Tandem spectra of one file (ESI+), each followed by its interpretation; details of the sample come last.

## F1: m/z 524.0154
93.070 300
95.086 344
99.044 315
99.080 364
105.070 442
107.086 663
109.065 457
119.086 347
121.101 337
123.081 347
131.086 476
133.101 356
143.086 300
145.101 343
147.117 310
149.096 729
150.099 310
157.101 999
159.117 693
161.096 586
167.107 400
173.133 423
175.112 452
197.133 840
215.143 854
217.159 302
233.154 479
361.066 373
By mass alone: 173.133 C13H17+, 167.107 C10H15O2+, 159.117 C12H15+, 157.101 C12H13+, 149.096 C10H13O+, 147.117 C11H15+, 145.101 C11H13+, 143.086 C11H11+, 133.101 C10H13+, 131.086 C10H11+, 119.086 C9H11+, 109.065 C7H9O+, 107.086 C8H11+, 105.070 C8H9+, 99.080 C6H11O+, 99.044 C5H7O2+, 95.086 C7H11+, 93.070 C7H9+. Formula candidates: C15H21NNaO12P2S+ 0.09. RT = 10.3 min

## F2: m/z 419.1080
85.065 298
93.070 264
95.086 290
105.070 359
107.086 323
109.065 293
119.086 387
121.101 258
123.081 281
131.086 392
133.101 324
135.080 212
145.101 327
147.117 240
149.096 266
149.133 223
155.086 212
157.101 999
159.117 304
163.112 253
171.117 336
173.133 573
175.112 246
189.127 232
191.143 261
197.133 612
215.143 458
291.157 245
By mass alone: 173.133 C13H17+, 171.117 C13H15+, 163.112 C11H15O+, 159.117 C12H15+, 157.101 C12H13+, 155.086 C12H11+, 149.133 C11H17+, 149.096 C10H13O+, 147.117 C11H15+, 145.101 C11H13+, 135.080 C9H11O+, 133.101 C10H13+, 131.086 C10H11+, 119.086 C9H11+, 109.065 C7H9O+, 107.086 C8H11+, 105.070 C8H9+, 95.086 C7H11+, 93.070 C7H9+, 85.065 C5H9O+. Formula candidates: C15H25NaO10P+ 0.31; C19H19N2O9+ 0.17; C19H24BrN4O2+ 0.11. RT = 8.6 min

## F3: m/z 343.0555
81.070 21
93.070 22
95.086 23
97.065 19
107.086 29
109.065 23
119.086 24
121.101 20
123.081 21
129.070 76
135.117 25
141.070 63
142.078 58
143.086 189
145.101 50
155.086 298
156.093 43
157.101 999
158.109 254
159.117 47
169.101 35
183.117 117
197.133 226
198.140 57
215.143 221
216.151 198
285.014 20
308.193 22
Formula candidates: C19H16ClO2S+ 0.53. The first would be C19H15ClO2S as [M+H]+. Under C19H16ClO2S+: fragments: 157.101 C12H13+, 155.086 C12H11+, 145.101 C11H13+, 143.086 C11H11+, 141.070 C11H9+, 129.070 C10H9+. RT = 8.2 min

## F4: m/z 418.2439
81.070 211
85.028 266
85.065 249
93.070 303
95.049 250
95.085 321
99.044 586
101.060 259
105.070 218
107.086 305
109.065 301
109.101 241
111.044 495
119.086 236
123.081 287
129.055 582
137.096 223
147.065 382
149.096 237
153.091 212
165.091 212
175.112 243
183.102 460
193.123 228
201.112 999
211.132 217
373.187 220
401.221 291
Ion formula C20H36NO8+; adduct and structure open. A better scan would help confirm this. Confidence 0.93. RT = 8.8 min.
Peak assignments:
  373.187 C18H29O8+ loss of C2H7N
  211.132 C12H19O3+
  201.112 C10H17O4+
  193.123 C12H17O2+
  183.102 C10H15O3+
  175.112 C12H15O+
  165.091 C10H13O2+
  153.091 C9H13O2+
  149.096 C10H13O+
  147.065 C6H11O4+
  137.096 C9H13O+
  129.055 C6H9O3+
  119.086 C9H11+
  111.044 C6H7O2+
  109.101 C8H13+
  109.065 C7H9O+
  107.086 C8H11+
  105.070 C8H9+
  101.060 C5H9O2+
  99.044 C5H7O2+
  95.085 C7H11+
  95.049 C6H7O+
  93.070 C7H9+
  85.065 C5H9O+
  85.028 C4H5O2+
  81.070 C6H9+

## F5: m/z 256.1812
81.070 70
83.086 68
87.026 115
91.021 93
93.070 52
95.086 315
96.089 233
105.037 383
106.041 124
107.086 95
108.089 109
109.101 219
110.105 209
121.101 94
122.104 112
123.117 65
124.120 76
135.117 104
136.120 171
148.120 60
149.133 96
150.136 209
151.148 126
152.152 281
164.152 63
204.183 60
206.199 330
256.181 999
Best ion formula, uncertain: C15H27OS+. What was isolated is the M+1 isotope of that ion. RT = 9.9 min

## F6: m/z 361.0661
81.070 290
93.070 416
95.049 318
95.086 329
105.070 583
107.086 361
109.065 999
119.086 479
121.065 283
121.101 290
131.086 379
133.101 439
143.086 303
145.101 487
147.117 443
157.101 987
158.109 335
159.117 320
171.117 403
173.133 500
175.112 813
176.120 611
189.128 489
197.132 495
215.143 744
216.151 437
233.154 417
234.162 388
By mass alone: 159.117 C12H15+, 157.101 C12H13+, 147.117 C11H15+, 145.101 C11H13+, 143.086 C11H11+, 133.101 C10H13+, 131.086 C10H11+, 121.065 C8H9O+, 119.086 C9H11+, 109.065 C7H9O+, 107.086 C8H11+, 105.070 C8H9+, 95.086 C7H11+, 95.049 C6H7O+, 93.070 C7H9+, 81.070 C6H9+. Formula candidates: C16H18BrN4O+ 0.30. RT = 9.3 min

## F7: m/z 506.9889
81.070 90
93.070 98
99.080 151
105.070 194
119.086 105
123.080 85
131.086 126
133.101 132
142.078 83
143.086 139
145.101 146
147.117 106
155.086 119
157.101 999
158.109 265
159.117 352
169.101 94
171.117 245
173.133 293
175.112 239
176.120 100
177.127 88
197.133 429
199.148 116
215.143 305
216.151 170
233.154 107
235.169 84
By mass alone: 173.133 C13H17+, 171.117 C13H15+, 169.101 C13H13+, 159.117 C12H15+, 157.101 C12H13+, 155.086 C12H11+, 147.117 C11H15+, 145.101 C11H13+, 143.086 C11H11+, 133.101 C10H13+, 131.086 C10H11+, 119.086 C9H11+, 105.070 C8H9+, 99.080 C6H11O+, 93.070 C7H9+, 81.070 C6H9+. RT = 9.1 min

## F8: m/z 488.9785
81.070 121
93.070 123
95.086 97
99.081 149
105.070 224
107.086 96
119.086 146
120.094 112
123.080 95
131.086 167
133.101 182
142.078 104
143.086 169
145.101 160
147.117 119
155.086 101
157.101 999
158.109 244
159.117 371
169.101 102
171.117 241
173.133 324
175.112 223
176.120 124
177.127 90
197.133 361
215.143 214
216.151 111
By mass alone: 173.133 C13H17+, 171.117 C13H15+, 169.101 C13H13+, 159.117 C12H15+, 157.101 C12H13+, 155.086 C12H11+, 147.117 C11H15+, 145.101 C11H13+, 143.086 C11H11+, 133.101 C10H13+, 131.086 C10H11+, 119.086 C9H11+, 107.086 C8H11+, 105.070 C8H9+, 99.081 C6H11O+, 95.086 C7H11+, 93.070 C7H9+, 81.070 C6H9+. RT = 9.1 min

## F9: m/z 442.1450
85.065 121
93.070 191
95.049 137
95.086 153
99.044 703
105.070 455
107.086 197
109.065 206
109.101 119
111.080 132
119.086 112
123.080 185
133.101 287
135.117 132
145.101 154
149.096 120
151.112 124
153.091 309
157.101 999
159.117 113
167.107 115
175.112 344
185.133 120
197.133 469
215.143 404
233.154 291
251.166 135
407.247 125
Formula candidates: C27H21FNO4+ 0.54. The first would be C27H20FNO4 as [M+H]+. Under C27H21FNO4+: fragment formulas: 157.101 C12H13+, 153.091 C9H13O2+, 145.101 C11H13+, 133.101 C10H13+, 119.086 C9H11+, 111.080 C7H11O+, 109.065 C7H9O+, 107.086 C8H11+, 105.070 C8H9+, 99.044 C5H7O2+, 95.086 C7H11+, 95.049 C6H7O+, 93.070 C7H9+, 85.065 C5H9O+. RT = 8.2 min

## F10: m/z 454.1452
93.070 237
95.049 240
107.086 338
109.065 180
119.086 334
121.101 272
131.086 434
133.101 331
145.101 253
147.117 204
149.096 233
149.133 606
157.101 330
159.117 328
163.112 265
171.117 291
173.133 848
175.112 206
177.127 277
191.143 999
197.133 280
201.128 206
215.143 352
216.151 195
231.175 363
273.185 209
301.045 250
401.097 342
By mass alone: 173.133 C13H17+, 171.117 C13H15+, 163.112 C11H15O+, 159.117 C12H15+, 157.101 C12H13+, 149.133 C11H17+, 149.096 C10H13O+, 147.117 C11H15+, 145.101 C11H13+, 133.101 C10H13+, 131.086 C10H11+, 119.086 C9H11+, 109.065 C7H9O+, 107.086 C8H11+, 95.049 C6H7O+, 93.070 C7H9+. Formula candidates: C19H24N3O10+ 0.11. RT = 8.6 min

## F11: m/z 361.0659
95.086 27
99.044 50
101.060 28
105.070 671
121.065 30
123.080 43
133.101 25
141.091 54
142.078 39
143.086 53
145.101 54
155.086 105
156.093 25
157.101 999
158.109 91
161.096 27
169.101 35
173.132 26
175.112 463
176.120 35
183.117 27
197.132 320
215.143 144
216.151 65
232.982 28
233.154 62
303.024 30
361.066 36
By mass alone: 157.101 C12H13+, 155.086 C12H11+, 145.101 C11H13+, 143.086 C11H11+, 141.091 C8H13O2+, 105.070 C8H9+, 99.044 C5H7O2+. Formula candidates: C16H18BrN4O+ 0.40; C19H18ClO3S+ 0.09. RT = 8.2 min

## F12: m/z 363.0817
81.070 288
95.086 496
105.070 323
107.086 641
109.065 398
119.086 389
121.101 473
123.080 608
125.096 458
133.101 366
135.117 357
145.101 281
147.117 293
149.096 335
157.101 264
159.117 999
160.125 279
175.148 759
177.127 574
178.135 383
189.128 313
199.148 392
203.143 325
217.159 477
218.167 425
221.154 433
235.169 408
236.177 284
By mass alone: 159.117 C12H15+, 157.101 C12H13+, 149.096 C10H13O+, 147.117 C11H15+, 145.101 C11H13+, 135.117 C10H15+, 133.101 C10H13+, 125.096 C8H13O+, 119.086 C9H11+, 109.065 C7H9O+, 107.086 C8H11+, 105.070 C8H9+, 95.086 C7H11+, 81.070 C6H9+. Formula candidates: C16H20BrN4O+ 0.09. RT = 9.7 min

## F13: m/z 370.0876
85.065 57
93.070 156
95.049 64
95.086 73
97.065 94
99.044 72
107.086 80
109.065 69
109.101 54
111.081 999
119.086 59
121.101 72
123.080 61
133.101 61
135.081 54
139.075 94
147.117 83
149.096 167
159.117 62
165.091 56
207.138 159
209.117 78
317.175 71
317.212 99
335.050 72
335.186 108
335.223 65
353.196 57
By mass alone: 165.091 C10H13O2+, 159.117 C12H15+, 149.096 C10H13O+, 147.117 C11H15+, 139.075 C8H11O2+, 135.081 C9H11O+, 133.101 C10H13+, 119.086 C9H11+, 111.081 C7H11O+, 109.101 C8H13+, 109.065 C7H9O+, 107.086 C8H11+, 99.044 C5H7O2+, 97.065 C6H9O+, 95.086 C7H11+, 95.049 C6H7O+, 93.070 C7H9+, 85.065 C5H9O+. Formula candidates: C17H21ClNO4S+ 0.15. RT = 7.9 min

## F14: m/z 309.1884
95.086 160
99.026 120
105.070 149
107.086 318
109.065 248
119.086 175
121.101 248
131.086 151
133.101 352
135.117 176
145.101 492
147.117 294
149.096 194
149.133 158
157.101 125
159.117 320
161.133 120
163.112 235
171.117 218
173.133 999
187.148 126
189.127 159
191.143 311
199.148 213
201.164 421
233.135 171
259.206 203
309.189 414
By mass alone: 173.133 C13H17+, 163.112 C11H15O+, 161.133 C12H17+, 159.117 C12H15+, 149.133 C11H17+, 149.096 C10H13O+, 147.117 C11H15+, 145.101 C11H13+, 135.117 C10H15+, 133.101 C10H13+, 131.086 C10H11+, 119.086 C9H11+, 109.065 C7H9O+, 107.086 C8H11+, 105.070 C8H9+, 95.086 C7H11+. Formula candidates: C18H29O2S+ 0.39. RT = 8.8 min

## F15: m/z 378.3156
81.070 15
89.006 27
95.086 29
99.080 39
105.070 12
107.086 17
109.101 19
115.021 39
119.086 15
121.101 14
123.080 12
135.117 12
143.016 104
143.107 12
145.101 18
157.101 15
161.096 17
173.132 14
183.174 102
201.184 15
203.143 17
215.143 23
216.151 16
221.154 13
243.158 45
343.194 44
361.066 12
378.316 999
By mass alone: 173.132 C13H17+, 157.101 C12H13+, 145.101 C11H13+, 143.107 C8H15O2+, 135.117 C10H15+, 119.086 C9H11+, 109.101 C8H13+, 107.086 C8H11+, 105.070 C8H9+, 99.080 C6H11O+, 95.086 C7H11+, 81.070 C6H9+. RT = 10.1 min

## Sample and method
Source given for the study: environmental samples
Mass spectrometer: Q Exactive
Study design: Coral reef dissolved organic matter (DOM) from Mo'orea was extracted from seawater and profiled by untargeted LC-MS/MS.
Method: Q Exactive LC-MS/MS, PPL extract
Material: seawater DOM (PPL extract)
Setting: coral reef, Mo'orea
Data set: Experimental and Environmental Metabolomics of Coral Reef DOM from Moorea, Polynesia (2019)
